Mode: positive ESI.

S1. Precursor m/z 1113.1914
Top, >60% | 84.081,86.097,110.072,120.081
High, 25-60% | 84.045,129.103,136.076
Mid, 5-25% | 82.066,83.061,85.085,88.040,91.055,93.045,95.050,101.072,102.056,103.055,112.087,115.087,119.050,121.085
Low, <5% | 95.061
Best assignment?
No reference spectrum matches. No formula scored well. Low-mass fragments fit 120.081 C8H10N+, 115.087 C5H11N2O+, 112.087 C5H10N3+, 110.072 C5H8N3+, 103.055 C8H7+, 102.056 C4H8NO2+, 101.072 C4H9N2O+, 95.050 C6H7O+, 93.045 C5H5N2+, 91.055 C7H7+, 88.040 C3H6NO2+, 86.097 C5H12N+, 84.081 C5H10N+, 84.045 C4H6NO+, 83.061 C4H7N2+, 82.066 C5H8N+. Possible markers: 120.081 (phenylalanine immonium), 110.072 (histidine immonium), 91.055 (benzyl or tropylium). Elutes at 2.4 min.

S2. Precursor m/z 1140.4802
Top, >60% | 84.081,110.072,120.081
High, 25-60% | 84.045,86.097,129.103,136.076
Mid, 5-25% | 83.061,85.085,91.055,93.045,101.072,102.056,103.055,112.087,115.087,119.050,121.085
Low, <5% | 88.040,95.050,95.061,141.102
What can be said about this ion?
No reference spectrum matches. No formula scored well. Low-mass fragments fit 120.081 C8H10N+, 115.087 C5H11N2O+, 112.087 C5H10N3+, 110.072 C5H8N3+, 103.055 C8H7+, 102.056 C4H8NO2+, 101.072 C4H9N2O+, 93.045 C5H5N2+, 91.055 C7H7+, 86.097 C5H12N+, 84.081 C5H10N+, 84.045 C4H6NO+, 83.061 C4H7N2+. Possible markers: 120.081 (phenylalanine immonium), 110.072 (histidine immonium), 91.055 (benzyl or tropylium). Elutes at 2.5 min.

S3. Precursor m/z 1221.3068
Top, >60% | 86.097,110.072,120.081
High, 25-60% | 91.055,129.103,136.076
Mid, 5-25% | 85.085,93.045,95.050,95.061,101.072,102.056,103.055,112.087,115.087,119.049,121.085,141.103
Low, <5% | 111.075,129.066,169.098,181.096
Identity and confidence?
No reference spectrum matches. No formula scored well. Low-mass fragments fit 120.081 C8H10N+, 115.087 C5H11N2O+, 112.087 C5H10N3+, 110.072 C5H8N3+, 103.055 C8H7+, 102.056 C4H8NO2+, 101.072 C4H9N2O+, 95.061 C5H7N2+, 95.050 C6H7O+, 93.045 C5H5N2+, 91.055 C7H7+, 86.097 C5H12N+. Possible markers: 120.081 (phenylalanine immonium), 110.072 (histidine immonium), 91.055 (benzyl or tropylium). Elutes at 2.5 min.

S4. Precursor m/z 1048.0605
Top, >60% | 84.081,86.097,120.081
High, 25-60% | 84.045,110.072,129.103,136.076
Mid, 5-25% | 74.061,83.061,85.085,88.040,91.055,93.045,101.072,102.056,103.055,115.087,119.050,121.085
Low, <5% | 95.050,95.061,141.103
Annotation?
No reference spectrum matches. No formula scored well. Low-mass fragments fit 120.081 C8H10N+, 115.087 C5H11N2O+, 110.072 C5H8N3+, 103.055 C8H7+, 102.056 C4H8NO2+, 101.072 C4H9N2O+, 93.045 C5H5N2+, 91.055 C7H7+, 88.040 C3H6NO2+, 86.097 C5H12N+, 84.081 C5H10N+, 84.045 C4H6NO+, 83.061 C4H7N2+, 74.061 C3H8NO+. Possible markers: 120.081 (phenylalanine immonium), 110.072 (histidine immonium), 91.055 (benzyl or tropylium). Elutes at 2.5 min.

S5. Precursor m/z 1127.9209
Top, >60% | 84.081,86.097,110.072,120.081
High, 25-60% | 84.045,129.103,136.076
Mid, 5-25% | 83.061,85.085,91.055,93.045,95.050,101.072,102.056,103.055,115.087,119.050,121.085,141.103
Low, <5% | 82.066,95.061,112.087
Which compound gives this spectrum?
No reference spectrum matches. No formula scored well. Low-mass fragments fit 120.081 C8H10N+, 115.087 C5H11N2O+, 110.072 C5H8N3+, 103.055 C8H7+, 102.056 C4H8NO2+, 101.072 C4H9N2O+, 95.050 C6H7O+, 93.045 C5H5N2+, 91.055 C7H7+, 86.097 C5H12N+, 84.081 C5H10N+, 84.045 C4H6NO+, 83.061 C4H7N2+. Possible markers: 120.081 (phenylalanine immonium), 110.072 (histidine immonium), 91.055 (benzyl or tropylium). Elutes at 2.5 min.

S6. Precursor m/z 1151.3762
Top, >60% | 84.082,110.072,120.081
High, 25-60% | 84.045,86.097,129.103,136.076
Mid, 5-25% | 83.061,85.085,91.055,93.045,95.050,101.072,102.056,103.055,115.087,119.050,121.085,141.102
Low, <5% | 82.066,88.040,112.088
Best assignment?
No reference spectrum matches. No formula scored well. Low-mass fragments fit 120.081 C8H10N+, 115.087 C5H11N2O+, 110.072 C5H8N3+, 103.055 C8H7+, 102.056 C4H8NO2+, 101.072 C4H9N2O+, 95.050 C6H7O+, 93.045 C5H5N2+, 91.055 C7H7+, 86.097 C5H12N+, 84.082 C5H10N+, 84.045 C4H6NO+, 83.061 C4H7N2+. Possible markers: 120.081 (phenylalanine immonium), 110.072 (histidine immonium), 91.055 (benzyl or tropylium). Elutes at 2.5 min.

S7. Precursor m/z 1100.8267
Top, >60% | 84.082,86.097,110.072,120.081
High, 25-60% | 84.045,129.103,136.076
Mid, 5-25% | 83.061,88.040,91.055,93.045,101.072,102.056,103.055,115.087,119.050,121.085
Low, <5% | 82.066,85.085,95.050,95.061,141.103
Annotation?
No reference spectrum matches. No formula scored well. Low-mass fragments fit 120.081 C8H10N+, 115.087 C5H11N2O+, 110.072 C5H8N3+, 103.055 C8H7+, 102.056 C4H8NO2+, 101.072 C4H9N2O+, 93.045 C5H5N2+, 91.055 C7H7+, 88.040 C3H6NO2+, 86.097 C5H12N+, 84.082 C5H10N+, 84.045 C4H6NO+, 83.061 C4H7N2+. Possible markers: 120.081 (phenylalanine immonium), 110.072 (histidine immonium), 91.055 (benzyl or tropylium). Elutes at 2.5 min.

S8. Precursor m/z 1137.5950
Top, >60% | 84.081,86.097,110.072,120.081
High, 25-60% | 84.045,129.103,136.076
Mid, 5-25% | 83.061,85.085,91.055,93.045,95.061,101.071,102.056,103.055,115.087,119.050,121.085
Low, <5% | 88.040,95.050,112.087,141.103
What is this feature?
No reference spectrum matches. No formula scored well. Low-mass fragments fit 120.081 C8H10N+, 115.087 C5H11N2O+, 110.072 C5H8N3+, 103.055 C8H7+, 102.056 C4H8NO2+, 101.071 C4H9N2O+, 95.061 C5H7N2+, 93.045 C5H5N2+, 91.055 C7H7+, 86.097 C5H12N+, 84.081 C5H10N+, 84.045 C4H6NO+, 83.061 C4H7N2+. Possible markers: 120.081 (phenylalanine immonium), 110.072 (histidine immonium), 91.055 (benzyl or tropylium). Elutes at 2.5 min.

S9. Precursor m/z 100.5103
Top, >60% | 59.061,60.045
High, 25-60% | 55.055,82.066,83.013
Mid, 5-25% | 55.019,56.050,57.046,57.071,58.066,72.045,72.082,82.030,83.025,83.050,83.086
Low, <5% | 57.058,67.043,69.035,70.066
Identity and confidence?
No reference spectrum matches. No formula scored well. Elutes at 6.0 min.

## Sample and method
Mass spectrometer: Q Exactive Plus
Run type: pooled QC
Method: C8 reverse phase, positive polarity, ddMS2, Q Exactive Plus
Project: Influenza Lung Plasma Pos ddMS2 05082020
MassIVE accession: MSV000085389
